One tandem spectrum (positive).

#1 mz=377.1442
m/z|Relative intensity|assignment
74.9324|129|
88.0342|160|
103.0184|117|
112.0456|154|
131.0753|112|
157.0717|142|C5H9N4O2+
160.0731|158|
162.0561|112|C9H8NO2+
167.0310|160|C3H7N2O6+
172.0858|396|C10H10N3+
173.0133|121|
173.0877|112|
190.0922|119|
200.0805|154|C11H10N3O+
201.0907|123|C13H13O2+
225.0482|121|
243.0878|1000|
253.1179|117|C12H17N2O4+
275.0842|119|
279.9555|125|
359.1425|117|
377.1427|183|C17H21N4O6+ precursor
Call: [M+H]+ of C17H20N4O6; best candidate, uncertain: Riboflavin, Cc1cc2nc3c(=O)[nH]c(=O)nc-3n(CC(O)C(O)C(O)CO)c2cc1C. Likely class: Pteridines and derivatives. Confidence 0.62. Retention 3.0 min.
Candidates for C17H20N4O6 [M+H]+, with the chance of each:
0.62 Riboflavin, Cc1cc2nc3c(=O)[nH]c(=O)nc-3n(CC(O)C(O)C(O)CO)c2cc1C
0.11 Cc1ccc2c(nc3c(=O)[nH]c(=O)nc-3n2CC(O)C(O)C(O)CO)c1C
0.04 Cc1cc2nc3[nH]c(=O)n(CC(O)C(O)C(O)CO)c(=O)c3nc2cc1C
0.23 none of these

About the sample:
Organism or sample type: Porites
Mass spectrometer: maXis
Study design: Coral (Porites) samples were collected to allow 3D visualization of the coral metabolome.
Material: coral tissue
Dataset: 3D Coral Metabolomics
Keywords: coral
